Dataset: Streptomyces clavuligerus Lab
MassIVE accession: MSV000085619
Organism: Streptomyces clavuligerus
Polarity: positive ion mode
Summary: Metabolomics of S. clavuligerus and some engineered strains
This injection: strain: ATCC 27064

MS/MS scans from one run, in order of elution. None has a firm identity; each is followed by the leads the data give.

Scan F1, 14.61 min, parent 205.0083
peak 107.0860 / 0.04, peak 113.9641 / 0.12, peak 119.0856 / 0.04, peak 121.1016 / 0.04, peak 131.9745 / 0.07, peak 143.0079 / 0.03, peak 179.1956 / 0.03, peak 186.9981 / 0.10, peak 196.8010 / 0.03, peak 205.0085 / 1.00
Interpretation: Precursor loses H2O to 186.9981.

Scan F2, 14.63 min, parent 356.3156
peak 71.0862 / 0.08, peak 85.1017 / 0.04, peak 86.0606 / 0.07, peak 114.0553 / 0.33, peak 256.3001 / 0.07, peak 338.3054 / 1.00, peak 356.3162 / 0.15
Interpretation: Tentatively 4-[hexadecyl(methyl)amino]-4-oxobutanoic acid, CCCCCCCCCCCCCCCCN(C)C(=O)CCC(=O)O or a related isomer (C21H41NO3, [M+H]+).
Peaks: 356.3162: precursor; 338.3054: C21H40NO2+ loss of H2O; 256.3001: C17H38N+; 114.0553: C5H8NO2+; 86.0606: C4H8NO+; 85.1017: C6H13+; 71.0862: C5H11+
Candidates for C21H41NO3 [M+H]+, with the chance of each: 4-[hexadecyl(methyl)amino]-4-oxobutanoic acid, CCCCCCCCCCCCCCCCN(C)C(=O)CCC(=O)O (68%); CCCCCCCCCCCCCCCCCNC(=O)CCC(=O)O (in silico) (3%); not listed (29%)

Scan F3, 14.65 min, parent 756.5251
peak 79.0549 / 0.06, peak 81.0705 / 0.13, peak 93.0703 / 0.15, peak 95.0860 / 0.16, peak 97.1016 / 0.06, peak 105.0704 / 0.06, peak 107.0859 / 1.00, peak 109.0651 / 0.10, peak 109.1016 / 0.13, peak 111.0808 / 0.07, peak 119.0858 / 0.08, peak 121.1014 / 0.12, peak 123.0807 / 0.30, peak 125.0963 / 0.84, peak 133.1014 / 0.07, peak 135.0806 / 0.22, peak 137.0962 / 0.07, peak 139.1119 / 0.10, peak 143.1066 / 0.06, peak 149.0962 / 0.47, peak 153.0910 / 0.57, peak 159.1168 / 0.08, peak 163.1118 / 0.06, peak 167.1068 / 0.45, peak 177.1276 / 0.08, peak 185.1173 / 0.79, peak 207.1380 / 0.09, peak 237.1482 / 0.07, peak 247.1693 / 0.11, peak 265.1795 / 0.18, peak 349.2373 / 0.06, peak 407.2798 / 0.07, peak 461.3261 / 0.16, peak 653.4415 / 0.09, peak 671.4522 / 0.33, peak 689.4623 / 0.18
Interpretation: Tentatively COCC1(O)OC(C2CC(C)C(C3(C)CCC(C4(C)CC(C)C5(OC(CC6CCC(C)C(C(C)C(=O)O)O6)CC(OC)C5C)O4)O3)O2)C(C)CC1C or a related isomer (C41H70O11, [M+NH4]+).
Peaks: 689.4623: C40H65O9+ loss of CH9NO2; 671.4522: C40H63O8+ loss of CH11NO3; 653.4415: C40H61O7+; 461.3261: C28H45O5+; 407.2798: C24H39O5+; 349.2373: C21H33O4+; 265.1795: C16H25O3+; 247.1693: C16H23O2+; 237.1482: C14H21O3+; 207.1380: C13H19O2+; 185.1173: C10H17O3+; 177.1276: C12H17O+; 167.1068: C10H15O2+; 163.1118: C11H15O+; 159.1168: C12H15+; 153.0910: C9H13O2+; 149.0962: C10H13O+; 143.1066: C8H15O2+; 139.1119: C9H15O+; 137.0962: C9H13O+; 135.0806: C9H11O+; 133.1014: C10H13+; 125.0963: C8H13O+; 123.0807: C8H11O+; 121.1014: C9H13+; 119.0858: C9H11+; 111.0808: C7H11O+; 109.1016: C8H13+; 109.0651: C7H9O+; 107.0859: C8H11+; 105.0704: C8H9+; 97.1016: C7H13+; 95.0860: C7H11+; 93.0703: C7H9+; 81.0705: C6H9+; 79.0549: C6H7+
